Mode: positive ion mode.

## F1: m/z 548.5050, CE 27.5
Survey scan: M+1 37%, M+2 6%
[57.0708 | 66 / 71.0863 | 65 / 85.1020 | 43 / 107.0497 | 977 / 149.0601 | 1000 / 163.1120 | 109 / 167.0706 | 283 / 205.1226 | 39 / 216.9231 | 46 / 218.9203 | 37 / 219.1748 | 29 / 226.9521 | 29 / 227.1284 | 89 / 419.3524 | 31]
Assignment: Fragment formulas: 149.0601 C9H9O2+, 107.0497 C7H7O+. Likely Irganox 1076, CCCCCCCCCCCCCCCCCCOC(=O)CCc1cc(C(C)(C)C)c(O)c(C(C)(C)C)c1 or a close isomer (C35H62O3, [M+NH4]+). Likely class: Fatty Acyls. RT = 864 s.
Candidates for C35H62O3 [M+NH4]+, with the chance of each: Irganox 1076, CCCCCCCCCCCCCCCCCCOC(=O)CCc1cc(C(C)(C)C)c(O)c(C(C)(C)C)c1: 0.83 | none of these: 0.17

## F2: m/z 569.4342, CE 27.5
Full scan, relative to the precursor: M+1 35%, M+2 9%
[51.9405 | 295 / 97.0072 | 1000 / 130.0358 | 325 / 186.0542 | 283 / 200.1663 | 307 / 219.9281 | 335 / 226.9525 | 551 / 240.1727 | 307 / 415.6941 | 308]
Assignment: The ion is C35H62KO3+. This ion alone may not settle the call. Some main peaks are unassigned, so the spectrum may be mixed. RT = 864 s

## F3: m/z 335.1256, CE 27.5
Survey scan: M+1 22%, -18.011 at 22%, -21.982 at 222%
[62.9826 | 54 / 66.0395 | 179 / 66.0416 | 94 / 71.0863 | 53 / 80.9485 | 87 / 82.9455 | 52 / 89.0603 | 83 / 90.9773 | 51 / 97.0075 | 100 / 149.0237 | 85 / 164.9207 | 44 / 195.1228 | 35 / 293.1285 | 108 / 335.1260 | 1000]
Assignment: The ion is C19H20NaO4+. This ion alone may not settle the call. RT = 864 s

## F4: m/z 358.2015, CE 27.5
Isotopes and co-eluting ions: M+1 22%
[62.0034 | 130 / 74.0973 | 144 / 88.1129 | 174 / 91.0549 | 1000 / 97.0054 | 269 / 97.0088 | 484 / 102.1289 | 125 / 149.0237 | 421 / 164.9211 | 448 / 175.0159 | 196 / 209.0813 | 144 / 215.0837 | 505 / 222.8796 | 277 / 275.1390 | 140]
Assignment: Best ion formula, uncertain: C21H28NO4+. This scan alone may not settle the call. Some main peaks are unassigned, so the spectrum may be mixed. RT = 865 s

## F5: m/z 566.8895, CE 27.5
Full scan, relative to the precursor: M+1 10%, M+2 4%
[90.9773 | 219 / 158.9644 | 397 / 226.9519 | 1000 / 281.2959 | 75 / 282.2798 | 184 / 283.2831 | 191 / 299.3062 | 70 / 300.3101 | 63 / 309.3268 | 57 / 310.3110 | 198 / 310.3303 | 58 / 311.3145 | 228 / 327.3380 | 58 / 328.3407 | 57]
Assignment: Likely salt cluster ion: C8O8F12Na5+. RT = 865 s

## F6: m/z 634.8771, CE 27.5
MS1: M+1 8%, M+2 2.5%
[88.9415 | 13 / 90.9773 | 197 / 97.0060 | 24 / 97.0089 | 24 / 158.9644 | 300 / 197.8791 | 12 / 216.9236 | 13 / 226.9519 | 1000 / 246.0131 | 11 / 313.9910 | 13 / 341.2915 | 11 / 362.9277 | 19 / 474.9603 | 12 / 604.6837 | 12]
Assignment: Reads as inorganic or metal-containing ion. RT = 865 s

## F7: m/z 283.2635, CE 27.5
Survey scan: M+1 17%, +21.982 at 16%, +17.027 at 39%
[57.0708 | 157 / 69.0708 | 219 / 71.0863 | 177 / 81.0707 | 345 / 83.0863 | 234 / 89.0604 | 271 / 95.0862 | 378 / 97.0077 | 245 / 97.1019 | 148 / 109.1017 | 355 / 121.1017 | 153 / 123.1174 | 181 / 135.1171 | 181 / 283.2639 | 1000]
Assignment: Fragments: 109.1017 C8H13+, 95.0862 C7H11+, 83.0863 C6H11+, 81.0707 C6H9+. Likely formula C18H34O2 ([M+H]+, ion C18H35O2+). RT = 866 s

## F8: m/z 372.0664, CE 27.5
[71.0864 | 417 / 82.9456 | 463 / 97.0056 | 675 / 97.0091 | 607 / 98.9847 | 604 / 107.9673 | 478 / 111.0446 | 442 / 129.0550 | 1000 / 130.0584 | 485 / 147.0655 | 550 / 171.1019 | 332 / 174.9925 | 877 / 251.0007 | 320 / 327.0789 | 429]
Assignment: Small ions: 171.1019 C9H15O3+, 147.0655 C6H11O4+, 129.0550 C6H9O3+, 111.0446 C6H7O2+. The spectrum may be mixed. RT = 866 s

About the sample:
Organism or sample type: Homo sapiens
Acquired on: Thermo Q Exactive Orbitrap
Study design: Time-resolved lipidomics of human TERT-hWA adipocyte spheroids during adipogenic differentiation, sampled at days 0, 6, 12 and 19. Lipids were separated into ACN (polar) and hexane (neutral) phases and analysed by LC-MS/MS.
Run details: treatment: adipogenic differentiation cocktail; method: ACN phase; reversed phase C18; positive mode; extract: ACN phase; material: Adipocyte spheroids; strain: TERT-hWA; time: day 12
Study: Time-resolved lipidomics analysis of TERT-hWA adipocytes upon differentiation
